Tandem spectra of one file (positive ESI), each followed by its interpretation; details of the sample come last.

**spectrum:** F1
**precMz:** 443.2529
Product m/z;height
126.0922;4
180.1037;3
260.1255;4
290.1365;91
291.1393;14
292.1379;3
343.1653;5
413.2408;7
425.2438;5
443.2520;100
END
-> Tentative composition C23H36N2NaO5+. Another ion of the same compound would help confirm this. (p = 0.90). RT = 283 s.
Annotated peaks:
- 260.1255 C13H19NNaO3+
- 290.1365 C14H21NNaO4+
- 413.2408 C22H34N2NaO4+ (CH2O lost)
- 443.2520 precursor

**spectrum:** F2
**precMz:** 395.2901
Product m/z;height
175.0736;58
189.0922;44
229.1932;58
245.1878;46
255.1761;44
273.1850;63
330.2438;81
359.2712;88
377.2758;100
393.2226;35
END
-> No annotation. RT = 285 s

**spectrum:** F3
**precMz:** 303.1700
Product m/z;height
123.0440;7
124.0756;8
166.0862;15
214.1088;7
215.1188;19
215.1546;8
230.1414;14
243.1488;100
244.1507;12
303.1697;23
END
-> Tentatively CCC1=C(C)C(=O)NC1=Cc1[nH]c(C)c(CCC(=O)O)c1C or a related isomer (C17H22N2O3, [M+H]+). Class: Tetrapyrroles and derivatives. (p = 0.52). RT = 288 s.
Annotated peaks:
- 123.0440 C7H7O2+
- 124.0756 C7H10NO+
- 166.0862 C9H12NO2+
- 215.1546 C14H19N2+ (C3H4O3 lost)
- 230.1414 C14H18N2O+•
- 243.1488 C15H19N2O+ (C2H4O2 lost)
- 303.1697 precursor
Structure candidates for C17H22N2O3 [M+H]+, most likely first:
- CCC1=C(C)C(=O)NC1=Cc1[nH]c(C)c(CCC(=O)O)c1C 20%
- CCC1=C(CC)C(=Cc2[nH]cc(CCC(=O)O)c2C)NC1=O 4%
- CCC1=C(C)C(=O)NC1=Cc1cc(C)c(CCCC(=O)O)[nH]1 3%
- something else 73%

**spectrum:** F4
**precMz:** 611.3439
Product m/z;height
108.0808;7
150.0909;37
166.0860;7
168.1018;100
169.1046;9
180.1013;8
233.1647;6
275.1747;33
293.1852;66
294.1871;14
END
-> Tentative composition C33H47N4O7+. Class: Tetrapyrroles and derivatives. (p = 0.85). RT = 288 s.
Annotated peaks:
- 108.0808 C7H10N+
- 150.0909 C9H12NO+
- 166.0860 C9H12NO2+
- 168.1018 C9H14NO2+
- 180.1013 C10H14NO2+
- 233.1647 C14H21N2O+
- 275.1747 C16H23N2O2+
- 293.1852 C16H25N2O3+

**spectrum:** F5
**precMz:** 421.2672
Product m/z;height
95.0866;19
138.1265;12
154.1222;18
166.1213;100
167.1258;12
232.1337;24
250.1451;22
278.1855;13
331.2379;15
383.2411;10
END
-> Tentative composition C23H37N2O5+. A better scan would help confirm this. RT = 289 s

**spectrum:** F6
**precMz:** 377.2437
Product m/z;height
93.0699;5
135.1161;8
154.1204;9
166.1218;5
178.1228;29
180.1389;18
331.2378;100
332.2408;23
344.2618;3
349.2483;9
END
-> Likely formula C21H32N2O4 ([M+H]+, ion C21H33N2O4+). (p = 0.83). RT = 294 s.
Annotated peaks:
- 93.0699 C7H9+
- 135.1161 C10H15+
- 166.1218 C10H16NO+
- 178.1228 C11H16NO+
- 180.1389 C11H18NO+
- 331.2378 C20H31N2O2+ (CH2O2 lost)
- 349.2483 C20H33N2O3+ (CO lost)

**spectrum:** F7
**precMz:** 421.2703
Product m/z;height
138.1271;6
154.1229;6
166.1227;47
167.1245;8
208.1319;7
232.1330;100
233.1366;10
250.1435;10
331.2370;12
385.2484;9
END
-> Tentative composition C23H37N2O5+. (p = 0.65). RT = 298 s.
Annotated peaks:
- 138.1271 C9H16N+
- 154.1229 C9H16NO+
- 166.1227 C10H16NO+
- 208.1319 C12H18NO2+
- 232.1330 C14H18NO2+
- 250.1435 C14H20NO3+
- 331.2370 C20H31N2O2+ (C3H6O3 lost)
- 385.2484 C23H33N2O3+ (2 H2O lost)

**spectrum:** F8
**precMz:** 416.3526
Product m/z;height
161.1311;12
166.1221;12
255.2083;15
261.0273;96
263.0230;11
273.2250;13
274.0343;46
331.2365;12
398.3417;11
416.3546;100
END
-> Losses from the precursor: H2O to 398.3417. RT = 305 s

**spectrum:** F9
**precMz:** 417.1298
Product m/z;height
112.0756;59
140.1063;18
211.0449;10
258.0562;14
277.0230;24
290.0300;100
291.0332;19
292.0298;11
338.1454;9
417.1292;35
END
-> [M+H]+ of C21H24N2O3S2; best candidate, uncertain: CN1C(=O)CCCC1CCN1c2ccccc2Sc2ccc(S(C)(=O)=O)cc21. Class: Benzothiazines. (p = 0.52). RT = 314 s.
Annotated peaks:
- 112.0756 C6H10NO+
- 140.1063 C8H14NO+
- 211.0449 C7H15O3S2+
- 277.0230 C13H11NO2S2+•
- 290.0300 C14H12NO2S2+
- 417.1292 precursor
Structure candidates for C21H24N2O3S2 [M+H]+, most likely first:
- CN1C(=O)CCCC1CCN1c2ccccc2Sc2ccc(S(C)(=O)=O)cc21 52%
- something else 48%

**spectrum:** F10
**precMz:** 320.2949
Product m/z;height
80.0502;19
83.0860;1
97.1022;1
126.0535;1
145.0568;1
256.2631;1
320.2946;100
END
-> Composition C21H38NO+; not identified further. Class: Pyridines and derivatives. A better scan would help confirm this. (p = 0.94). RT = 315 s.
Annotated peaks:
- 80.0502 C5H6N+
- 83.0860 C6H11+
- 256.2631 C16H34NO+ (C5H4 lost)
- 320.2946 precursor

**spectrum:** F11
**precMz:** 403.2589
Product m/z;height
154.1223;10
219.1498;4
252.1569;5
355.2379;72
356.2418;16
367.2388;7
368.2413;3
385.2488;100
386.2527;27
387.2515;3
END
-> Tentative composition C23H35N2O4+. (p = 0.53). RT = 316 s.
Annotated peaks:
- 154.1223 C9H16NO+
- 219.1498 C13H19N2O+
- 355.2379 C22H31N2O2+ (CH4O2 lost)
- 367.2388 C23H31N2O2+ (2 H2O lost)
- 385.2488 C23H33N2O3+ (H2O lost)

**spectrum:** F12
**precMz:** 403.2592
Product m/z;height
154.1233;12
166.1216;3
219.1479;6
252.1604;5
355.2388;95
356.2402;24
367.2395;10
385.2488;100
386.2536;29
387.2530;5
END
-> Tentative composition C23H35N2O4+. (p = 0.53). RT = 317 s.
Annotated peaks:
- 154.1233 C9H16NO+
- 219.1479 C13H19N2O+
- 355.2388 C22H31N2O2+ (CH4O2 lost)
- 385.2488 C23H33N2O3+ (H2O lost)

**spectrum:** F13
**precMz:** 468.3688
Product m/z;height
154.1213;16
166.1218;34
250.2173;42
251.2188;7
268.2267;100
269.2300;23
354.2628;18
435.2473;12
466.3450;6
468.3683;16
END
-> Formula candidates: C27H50NO5+ (score 0.73, explains 44%). If C27H50NO5+: peaks explained: 354.2628 C20H36NO4+, 268.2267 C16H30NO2+, 250.2173 C16H28NO+, 166.1218 C10H16NO+. RT = 328 s

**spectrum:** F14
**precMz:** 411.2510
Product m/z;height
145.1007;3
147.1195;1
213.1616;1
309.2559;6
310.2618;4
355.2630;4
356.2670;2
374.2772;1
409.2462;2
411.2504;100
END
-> Tentative composition C24H36NaO4+. (p = 0.87). RT = 340 s.
Annotated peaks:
- 145.1007 C11H13+
Structure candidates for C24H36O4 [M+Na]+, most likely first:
- 3,12-Diketocholanic acid, CC(CCC(=O)O)C1CCC2C3CCC4CC(=O)CCC4(C)C3CC(=O)C12C 38%
- 3,7-Diketocholanic acid, CC(CCC(=O)O)C1CCC2C3C(=O)CC4CC(=O)CCC4(C)C3CCC12C 9%
- something else 53%

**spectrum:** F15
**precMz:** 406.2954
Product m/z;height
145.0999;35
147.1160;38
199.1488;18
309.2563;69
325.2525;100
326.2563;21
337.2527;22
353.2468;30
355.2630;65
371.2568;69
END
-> Likely formula C24H36O4 ([M+NH4]+, ion C24H40NO4+). Class: Steroids and steroid derivatives. (p = 0.86). RT = 342 s.
Annotated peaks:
- 147.1160 C11H15+
- 199.1488 C15H19+
- 309.2563 C23H33+ (CH7NO4 lost)
- 325.2525 C23H33O+ (CH7NO3 lost)
- 353.2468 C24H33O2+ (2 H2O + NH3 lost)
- 371.2568 C24H35O3+ (H2O + NH3 lost)
Structure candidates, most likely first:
- 3,12-Diketocholanic acid, CC(CCC(=O)O)C1CCC2C3CCC4CC(=O)CCC4(C)C3CC(=O)C12C as [M+NH4]+ 49%
- CC(CCC(N)=O)C1CCC2C3C(O)CC4CC(O)CCC4(C)C3CC(=O)C12C as [M+H]+ 4%
- 7,12-Dioxo-5beta-cholan-24-oic acid, CC(CCC(=O)O)C1CCC2C3C(=O)CC4CCCCC4(C)C3CC(=O)C12C as [M+NH4]+ 3%
- something else 44%

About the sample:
Organism or sample type: Homo sapiens
Instrument: maXis
Preparation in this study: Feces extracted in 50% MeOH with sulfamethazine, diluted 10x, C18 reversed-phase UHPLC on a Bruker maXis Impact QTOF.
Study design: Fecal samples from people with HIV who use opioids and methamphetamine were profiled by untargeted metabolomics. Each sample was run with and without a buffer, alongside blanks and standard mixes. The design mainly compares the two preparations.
Material: feces
Treatment: with buffer
Extract: 50% methanol
Method: C18 RP-UHPLC, Bruker maXis Impact
Clinical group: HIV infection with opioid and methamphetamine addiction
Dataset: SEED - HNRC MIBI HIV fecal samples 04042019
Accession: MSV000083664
